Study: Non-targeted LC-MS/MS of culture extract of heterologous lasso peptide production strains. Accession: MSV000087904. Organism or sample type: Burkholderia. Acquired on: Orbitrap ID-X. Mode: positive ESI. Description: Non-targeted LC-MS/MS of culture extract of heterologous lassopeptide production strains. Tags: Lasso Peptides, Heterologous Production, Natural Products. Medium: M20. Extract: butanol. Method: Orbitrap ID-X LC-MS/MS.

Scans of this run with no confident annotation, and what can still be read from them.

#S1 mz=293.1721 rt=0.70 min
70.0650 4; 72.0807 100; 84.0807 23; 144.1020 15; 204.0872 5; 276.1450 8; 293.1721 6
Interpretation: By mass alone: 144.1020 C7H14NO2+, 84.0807 C5H10N+, 72.0807 C4H10N+. Tentative formulas, best first: C12H25N2O6+ (score 0.49, explains 89%); C13H29N2OS2+ (score 0.46, explains 66%). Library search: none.

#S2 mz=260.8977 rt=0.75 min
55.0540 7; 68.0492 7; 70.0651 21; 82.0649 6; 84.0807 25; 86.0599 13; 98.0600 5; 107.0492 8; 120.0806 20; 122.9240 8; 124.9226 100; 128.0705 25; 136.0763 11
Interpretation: By mass alone: 55.0540 C4H7+. No formula scored well. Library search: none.

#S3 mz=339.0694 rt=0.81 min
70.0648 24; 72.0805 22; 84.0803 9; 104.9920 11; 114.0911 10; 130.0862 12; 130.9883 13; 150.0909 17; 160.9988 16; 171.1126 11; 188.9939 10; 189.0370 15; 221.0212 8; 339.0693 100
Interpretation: By mass alone: 130.0862 C6H12NO2+, 84.0803 C5H10N+, 72.0805 C4H10N+, 70.0648 C4H8N+. No formula scored well. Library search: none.

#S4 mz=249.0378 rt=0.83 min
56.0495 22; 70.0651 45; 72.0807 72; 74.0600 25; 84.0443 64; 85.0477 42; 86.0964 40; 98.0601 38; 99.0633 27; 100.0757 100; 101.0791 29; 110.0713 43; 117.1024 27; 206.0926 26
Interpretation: By mass alone: 110.0713 C5H8N3+, 100.0757 C5H10NO+, 98.0601 C5H8NO+, 84.0443 C4H6NO+, 74.0600 C3H8NO+, 72.0807 C4H10N+, 70.0651 C4H8N+, 56.0495 C3H6N+. No formula scored well. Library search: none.

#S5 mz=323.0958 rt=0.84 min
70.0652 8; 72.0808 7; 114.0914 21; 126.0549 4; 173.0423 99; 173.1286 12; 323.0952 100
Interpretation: By mass alone: 114.0914 C6H12NO+, 72.0808 C4H10N+, 70.0652 C4H8N+. No formula scored well. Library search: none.

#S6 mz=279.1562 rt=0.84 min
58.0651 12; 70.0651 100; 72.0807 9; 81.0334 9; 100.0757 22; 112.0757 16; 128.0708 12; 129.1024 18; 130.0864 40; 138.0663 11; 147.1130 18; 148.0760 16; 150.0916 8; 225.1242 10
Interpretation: Ion formula probably C11H23N2O6+. A better scan would help confirm this.
Structure candidates for C11H22N2O6 [M+H]+, most likely first: 25% NC(CCCCNCC(=O)C(O)C(O)CO)C(=O)O | 15% NC(CCCCNCC1(O)OCC(O)C1O)C(=O)O | 60% other
Peaks: 225.1242: C11H17N2O3+ (loss of 3 H2O) | 150.0916: C9H12NO+ | 148.0760: C9H10NO+ | 147.1130: C6H15N2O2+ | 130.0864: C6H12NO2+ | 129.1024: C6H13N2O+ | 128.0708: C6H10NO2+ | 112.0757: C6H10NO+ | 100.0757: C5H10NO+ | 81.0334: C5H5O+ | 72.0807: C4H10N+ | 70.0651: C4H8N+ | 58.0651: C3H8N+

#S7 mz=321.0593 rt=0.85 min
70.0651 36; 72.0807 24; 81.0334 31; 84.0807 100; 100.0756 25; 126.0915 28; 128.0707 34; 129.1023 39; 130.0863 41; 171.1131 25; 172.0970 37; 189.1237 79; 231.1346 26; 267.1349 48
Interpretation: By mass alone: 172.0970 C8H14NO3+, 130.0863 C6H12NO2+, 129.1023 C6H13N2O+, 128.0707 C6H10NO2+, 100.0756 C5H10NO+, 84.0807 C5H10N+, 81.0334 C5H5O+, 72.0807 C4H10N+, 70.0651 C4H8N+. No formula scored well. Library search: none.

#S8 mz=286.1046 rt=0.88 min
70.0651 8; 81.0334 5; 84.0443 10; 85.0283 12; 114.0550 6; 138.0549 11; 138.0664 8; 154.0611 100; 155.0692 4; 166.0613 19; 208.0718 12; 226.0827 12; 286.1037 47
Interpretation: Ion formula probably C11H16N3O6+.
Peaks: 286.1037: precursor | 226.0827: C9H12N3O4+ (loss of C2H4O2) | 208.0718: C9H10N3O3+ (loss of C2H6O3) | 166.0613: C7H8N3O2+ | 154.0611: C6H8N3O2+ | 138.0664: C6H8N3O+ | 138.0549: C7H8NO2+ | 114.0550: C5H8NO2+ | 85.0283: C4H5O2+ | 84.0443: C4H6NO+ | 81.0334: C5H5O+ | 70.0651: C4H8N+

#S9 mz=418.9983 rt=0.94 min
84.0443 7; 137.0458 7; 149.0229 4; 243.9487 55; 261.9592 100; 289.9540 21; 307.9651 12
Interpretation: Precursor loses C5H7NO3 to 289.9540. By mass alone: 137.0458 C5H5N4O+, 84.0443 C4H6NO+. No formula scored well. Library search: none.

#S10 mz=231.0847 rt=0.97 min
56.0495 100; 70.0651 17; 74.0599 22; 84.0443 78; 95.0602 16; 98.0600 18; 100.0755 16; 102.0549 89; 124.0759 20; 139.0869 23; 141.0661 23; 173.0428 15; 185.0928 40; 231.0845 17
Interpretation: By mass alone: 141.0661 C6H9N2O2+, 139.0869 C7H11N2O+, 124.0759 C7H10NO+, 102.0549 C4H8NO2+, 98.0600 C5H8NO+, 95.0602 C5H7N2+, 84.0443 C4H6NO+, 74.0599 C3H8NO+, 70.0651 C4H8N+, 56.0495 C3H6N+. No formula scored well. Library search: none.

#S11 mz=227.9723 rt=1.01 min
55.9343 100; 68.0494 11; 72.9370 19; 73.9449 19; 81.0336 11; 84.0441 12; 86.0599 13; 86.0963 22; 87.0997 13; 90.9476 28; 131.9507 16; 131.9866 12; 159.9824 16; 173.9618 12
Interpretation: Likely inorganic or metal-containing ion.

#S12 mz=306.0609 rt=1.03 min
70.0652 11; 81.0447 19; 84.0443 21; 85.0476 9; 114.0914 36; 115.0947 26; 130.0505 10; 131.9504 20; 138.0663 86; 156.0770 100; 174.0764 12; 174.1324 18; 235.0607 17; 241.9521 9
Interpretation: By mass alone: 138.0663 C6H8N3O+, 130.0505 C5H8NO3+, 84.0443 C4H6NO+, 81.0447 C4H5N2+, 70.0652 C4H8N+. No formula scored well. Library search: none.

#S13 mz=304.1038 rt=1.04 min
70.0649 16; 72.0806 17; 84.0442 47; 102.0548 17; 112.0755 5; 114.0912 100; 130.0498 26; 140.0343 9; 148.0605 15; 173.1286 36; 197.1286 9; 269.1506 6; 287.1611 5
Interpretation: Ion formula probably C12H18NO8+.
Peaks: 148.0605: C5H10NO4+ | 140.0343: C6H6NO3+ | 130.0498: C5H8NO3+ | 114.0912: C6H12NO+ | 112.0755: C6H10NO+ | 102.0548: C4H8NO2+ | 84.0442: C4H6NO+ | 72.0806: C4H10N+ | 70.0649: C4H8N+

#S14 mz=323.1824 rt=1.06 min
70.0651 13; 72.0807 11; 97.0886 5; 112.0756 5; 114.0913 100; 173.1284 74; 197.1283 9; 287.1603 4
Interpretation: Tentative formulas, best first: C13H27N2O7+ (score 0.84, explains 100%); C14H31N2O2S2+ (score 0.12, explains 84%). If right, neutral C13H26N2O7, [M+H]+. Assuming C13H27N2O7+: peaks explained: 287.1603 C13H23N2O5+, 197.1283 C10H17N2O2+, 173.1284 C8H17N2O2+, 114.0913 C6H12NO+, 112.0756 C6H10NO+, 72.0807 C4H10N+, 70.0651 C4H8N+. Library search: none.

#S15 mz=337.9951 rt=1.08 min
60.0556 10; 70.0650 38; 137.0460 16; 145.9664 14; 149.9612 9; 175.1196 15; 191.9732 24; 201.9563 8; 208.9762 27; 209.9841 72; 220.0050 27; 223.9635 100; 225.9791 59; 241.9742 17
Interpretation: Probably not a sample metabolite as such: iron adduct ion, FeC10H10N4O6+.
